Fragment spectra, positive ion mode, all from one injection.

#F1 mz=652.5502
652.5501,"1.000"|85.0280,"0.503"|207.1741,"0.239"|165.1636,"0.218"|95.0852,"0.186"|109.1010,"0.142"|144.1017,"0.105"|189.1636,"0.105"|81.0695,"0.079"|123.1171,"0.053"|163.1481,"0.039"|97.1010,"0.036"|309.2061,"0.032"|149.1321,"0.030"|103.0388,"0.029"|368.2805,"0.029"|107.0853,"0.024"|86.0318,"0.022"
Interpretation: C39H74NO6+; most likely C39H74NO6 as [M]+. No structure assigned. A better scan would help confirm this. Estimated probability 0.75. Eluted at 20.9 min.
Annotated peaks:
m/z 81.0695 C6H9+
m/z 85.0280 C4H5O2+
m/z 95.0852 C7H11+
m/z 97.1010 C7H13+
m/z 103.0388 C4H7O3+
m/z 107.0853 C8H11+
m/z 109.1010 C8H13+
m/z 123.1171 C9H15+
m/z 144.1017 C7H14NO2+
m/z 149.1321 C11H17+
m/z 163.1481 C12H19+
m/z 165.1636 C12H21+
m/z 189.1636 C14H21+
m/z 207.1741 C14H23O+
m/z 309.2061 C18H29O4+
m/z 652.5501 C39H74NO6+ precursor

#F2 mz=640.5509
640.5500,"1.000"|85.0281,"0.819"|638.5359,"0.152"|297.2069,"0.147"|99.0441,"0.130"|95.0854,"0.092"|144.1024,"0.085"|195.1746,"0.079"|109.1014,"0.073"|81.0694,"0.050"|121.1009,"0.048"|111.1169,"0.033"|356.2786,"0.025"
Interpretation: Formula candidates: C38H74NO6+, score 0.88. If C38H74NO6+: fragments: 195.1746 C13H23O+, 121.1009 C9H13+, 111.1169 C8H15+, 109.1014 C8H13+, 99.0441 C5H7O2+, 95.0854 C7H11+, 85.0281 C4H5O2+, 81.0694 C6H9+. Eluted at 20.9 min.

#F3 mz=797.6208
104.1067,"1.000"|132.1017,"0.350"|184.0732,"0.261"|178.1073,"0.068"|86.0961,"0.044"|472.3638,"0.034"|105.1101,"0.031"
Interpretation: Low-mass fragments fit 132.1017 C6H14NO2+, 104.1067 C5H14NO+. Commonly read as 104.1067 (choline), though other structures fit. Eluted at 21.2 min.

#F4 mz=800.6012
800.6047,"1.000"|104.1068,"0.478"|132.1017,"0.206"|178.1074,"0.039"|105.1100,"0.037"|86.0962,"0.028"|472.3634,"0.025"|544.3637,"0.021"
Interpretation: Ion formula probably C48H82NO8+. Eluted at 21.2 min.
Annotated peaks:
m/z 86.0962 C5H12N+
m/z 104.1068 C5H14NO+
m/z 132.1017 C6H14NO2+
m/z 178.1074 C7H16NO4+
m/z 472.3634 C26H50NO6+
m/z 544.3637 C32H50NO6+
m/z 800.6047 C48H82NO8+ precursor

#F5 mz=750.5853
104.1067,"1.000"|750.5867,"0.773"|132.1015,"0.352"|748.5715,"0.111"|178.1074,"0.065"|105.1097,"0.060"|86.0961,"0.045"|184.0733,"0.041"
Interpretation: C44H80NO8+; most likely C44H79NO8 as [M+H]+. No structure assigned. Estimated probability 0.84. Eluted at 21.2 min.
Annotated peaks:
m/z 86.0961 C5H12N+
m/z 104.1067 C5H14NO+
m/z 132.1015 C6H14NO2+
m/z 178.1074 C7H16NO4+
m/z 750.5867 C44H80NO8+ precursor

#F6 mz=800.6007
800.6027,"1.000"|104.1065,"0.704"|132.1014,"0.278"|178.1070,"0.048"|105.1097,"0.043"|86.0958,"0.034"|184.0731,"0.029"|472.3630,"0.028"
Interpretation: Ion formula probably C48H82NO8+. Eluted at 21.6 min.
Annotated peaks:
m/z 86.0958 C5H12N+
m/z 104.1065 C5H14NO+
m/z 132.1014 C6H14NO2+
m/z 178.1070 C7H16NO4+
m/z 800.6027 C48H82NO8+ precursor

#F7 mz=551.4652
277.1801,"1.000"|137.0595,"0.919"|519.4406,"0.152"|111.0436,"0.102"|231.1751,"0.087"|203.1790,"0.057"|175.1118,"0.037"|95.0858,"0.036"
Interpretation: Formula candidates: C34H63O5+, score 0.76. If C34H63O5+: main product ions: 519.4406 C33H59O4+, 277.1801 C17H25O3+, 203.1790 C15H23+, 137.0595 C8H9O2+, 111.0436 C6H7O2+. Eluted at 22.1 min.

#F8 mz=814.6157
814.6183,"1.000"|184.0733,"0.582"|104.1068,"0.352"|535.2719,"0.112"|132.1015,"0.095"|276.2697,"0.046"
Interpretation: Low-mass fragments fit 132.1015 C6H14NO2+, 104.1068 C5H14NO+. Commonly read as 104.1068 (choline), though other structures fit. Eluted at 22.4 min.

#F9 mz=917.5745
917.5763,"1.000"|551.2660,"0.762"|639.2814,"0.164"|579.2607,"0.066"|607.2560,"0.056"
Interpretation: Ion formula probably C56H77N4O7+. Estimated probability 0.68. Eluted at 22.4 min.
Chance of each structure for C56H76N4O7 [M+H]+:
C=Cc1c(C)c2cc3nc(c4c5nc(cc6[nH]c(cc1[nH]2)c(C)c6CC)C(C)=C5C(=O)OC4(OC)C(=O)OC)C(CCC(=O)OCC=C(C)CCCC(C)CCCC(C)CCCC(C)C)C3C: 0.13
C=Cc1c2[nH]c(c1C)C=C1N=C(C(=C(O)C(=O)OC)C3=NC(=CC4=NC(=C2)C(C)=C4CC)C(C)=C3C(=O)OC)C(CCC(=O)OCC=C(C)CCCC(C)CCCC(C)CCCC(C)C)C1C: 0.06
other: 0.81
Annotated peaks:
m/z 551.2660 C33H35N4O4+
m/z 579.2607 C34H35N4O5+
m/z 607.2560 C35H35N4O6+
m/z 639.2814 C36H39N4O7+
m/z 917.5763 C56H77N4O7+ precursor

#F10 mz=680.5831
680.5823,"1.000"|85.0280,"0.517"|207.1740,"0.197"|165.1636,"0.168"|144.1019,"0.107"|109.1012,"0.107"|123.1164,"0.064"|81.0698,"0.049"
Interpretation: Formula candidates: C41H78NO6+, score 0.70. If C41H78NO6+: main product ions: 207.1740 C14H23O+, 165.1636 C12H21+, 123.1164 C9H15+, 109.1012 C8H13+, 85.0280 C4H5O2+, 81.0698 C6H9+. Eluted at 22.7 min.

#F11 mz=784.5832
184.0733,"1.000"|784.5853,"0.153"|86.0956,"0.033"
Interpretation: C44H83NO8P+; most likely C44H82NO8P as [M+H]+. No structure assigned. Class: Glycerophospholipids. A better scan would help confirm this. Estimated probability 0.86. Eluted at 22.7 min.

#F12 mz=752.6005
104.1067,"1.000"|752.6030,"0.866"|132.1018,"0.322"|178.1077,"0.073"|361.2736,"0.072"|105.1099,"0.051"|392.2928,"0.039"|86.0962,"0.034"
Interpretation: Ion formula probably C44H82NO8+. Eluted at 22.8 min.
Annotated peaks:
m/z 104.1067 C5H14NO+
m/z 132.1018 C6H14NO2+
m/z 178.1077 C7H16NO4+
m/z 361.2736 C23H37O3+
m/z 752.6030 C44H82NO8+ precursor

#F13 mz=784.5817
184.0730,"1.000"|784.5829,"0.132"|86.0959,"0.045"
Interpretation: C44H83NO8P+; most likely C44H82NO8P as [M+H]+. No structure assigned. A better scan would help confirm this. Estimated probability 0.84. Eluted at 23.0 min.
Annotated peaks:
m/z 86.0959 C5H12N+
m/z 784.5829 C44H83NO8P+ precursor

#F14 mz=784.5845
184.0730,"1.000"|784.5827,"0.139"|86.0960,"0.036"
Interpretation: C44H83NO8P+; most likely C44H82NO8P as [M+H]+. No structure assigned. Class: Glycerophospholipids. A better scan would help confirm this. Estimated probability 0.84. Eluted at 23.1 min.

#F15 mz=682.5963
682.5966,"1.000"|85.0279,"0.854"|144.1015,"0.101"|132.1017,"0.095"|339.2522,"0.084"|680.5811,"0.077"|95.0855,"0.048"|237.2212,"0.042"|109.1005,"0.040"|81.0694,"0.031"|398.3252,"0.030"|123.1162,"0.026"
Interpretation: Formula candidates: C41H80NO6+, score 0.88. If C41H80NO6+: main product ions: 339.2522 C20H35O4+, 237.2212 C16H29O+, 109.1005 C8H13+, 95.0855 C7H11+, 85.0279 C4H5O2+. Eluted at 23.2 min.

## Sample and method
Source: Orbicella faveolata
Mass spectrometer: impact II
Preparation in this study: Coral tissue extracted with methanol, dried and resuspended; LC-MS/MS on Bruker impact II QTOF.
This injection: time: Fall; treatment: epoxy; material: coral tissue extract; setting: ECA; health: healthy (SCTLD absent)
Dataset: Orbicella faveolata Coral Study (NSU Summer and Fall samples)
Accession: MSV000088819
